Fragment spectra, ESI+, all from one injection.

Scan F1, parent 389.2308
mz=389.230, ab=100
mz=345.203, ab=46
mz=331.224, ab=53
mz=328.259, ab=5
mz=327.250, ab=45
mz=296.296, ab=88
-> Ion formula probably C21H34NaO5+.

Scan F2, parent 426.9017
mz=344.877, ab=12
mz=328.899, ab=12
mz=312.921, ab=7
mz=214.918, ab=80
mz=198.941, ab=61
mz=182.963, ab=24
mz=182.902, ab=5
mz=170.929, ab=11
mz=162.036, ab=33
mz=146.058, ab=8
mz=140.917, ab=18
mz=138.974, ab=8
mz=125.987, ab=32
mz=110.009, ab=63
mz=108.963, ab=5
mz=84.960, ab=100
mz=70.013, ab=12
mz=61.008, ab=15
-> Likely inorganic or metal-containing ion.

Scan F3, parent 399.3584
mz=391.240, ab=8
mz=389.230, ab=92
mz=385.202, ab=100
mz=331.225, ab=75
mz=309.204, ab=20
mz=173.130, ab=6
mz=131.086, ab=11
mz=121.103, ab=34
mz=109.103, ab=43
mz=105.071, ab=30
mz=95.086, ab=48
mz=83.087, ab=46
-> Fragments with one fitting formula: 131.086 C10H11+, 105.071 C8H9+, 95.086 C7H11+, 83.087 C6H11+. No confident formula. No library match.

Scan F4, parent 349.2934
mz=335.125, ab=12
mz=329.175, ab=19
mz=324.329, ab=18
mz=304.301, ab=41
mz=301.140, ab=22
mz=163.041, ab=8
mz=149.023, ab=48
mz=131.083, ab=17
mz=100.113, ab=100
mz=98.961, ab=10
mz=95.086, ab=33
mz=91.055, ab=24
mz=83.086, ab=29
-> Fragments with one fitting formula: 100.113 C6H14N+, 95.086 C7H11+, 91.055 C7H7+, 83.086 C6H11+. Often a marker: 91.055 (benzyl or tropylium); isomers are possible. No confident formula. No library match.

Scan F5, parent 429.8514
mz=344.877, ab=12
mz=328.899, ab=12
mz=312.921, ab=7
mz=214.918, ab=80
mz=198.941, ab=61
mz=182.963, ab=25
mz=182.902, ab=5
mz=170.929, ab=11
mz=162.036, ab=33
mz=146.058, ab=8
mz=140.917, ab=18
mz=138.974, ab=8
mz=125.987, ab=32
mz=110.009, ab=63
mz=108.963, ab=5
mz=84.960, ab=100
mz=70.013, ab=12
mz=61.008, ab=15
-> Likely inorganic or metal-containing ion.

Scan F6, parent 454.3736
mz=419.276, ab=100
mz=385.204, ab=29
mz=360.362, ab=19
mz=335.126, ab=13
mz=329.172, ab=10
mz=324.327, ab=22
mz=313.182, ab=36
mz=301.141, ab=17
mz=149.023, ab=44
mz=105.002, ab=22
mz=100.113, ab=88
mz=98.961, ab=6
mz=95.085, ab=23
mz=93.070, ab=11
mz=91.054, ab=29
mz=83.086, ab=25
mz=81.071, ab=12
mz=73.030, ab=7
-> Fragments with one fitting formula: 100.113 C6H14N+, 95.085 C7H11+, 93.070 C7H9+, 91.054 C7H7+, 83.086 C6H11+, 81.071 C6H9+, 73.030 C3H5O2+. Often a marker: 91.054 (benzyl or tropylium); isomers are possible. No confident formula. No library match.

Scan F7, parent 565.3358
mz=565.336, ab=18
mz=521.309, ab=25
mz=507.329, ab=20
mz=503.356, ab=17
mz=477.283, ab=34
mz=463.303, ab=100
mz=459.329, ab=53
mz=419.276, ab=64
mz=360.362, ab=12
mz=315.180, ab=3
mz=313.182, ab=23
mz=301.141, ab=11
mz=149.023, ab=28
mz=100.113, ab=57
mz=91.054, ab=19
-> Precursor loses C6H10O4 to 419.276. Fragments with one fitting formula: 100.113 C6H14N+, 91.054 C7H7+. Often a marker: 91.054 (benzyl or tropylium); isomers are possible. No confident formula. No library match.

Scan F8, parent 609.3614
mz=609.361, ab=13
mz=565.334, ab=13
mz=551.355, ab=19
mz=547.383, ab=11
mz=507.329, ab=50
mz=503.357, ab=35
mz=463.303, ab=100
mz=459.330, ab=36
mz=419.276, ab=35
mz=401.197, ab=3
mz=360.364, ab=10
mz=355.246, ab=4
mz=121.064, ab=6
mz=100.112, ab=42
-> Precursor loses C6H10O4 to 463.303. Fragments with one fitting formula: 100.112 C6H14N+. No confident formula. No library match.
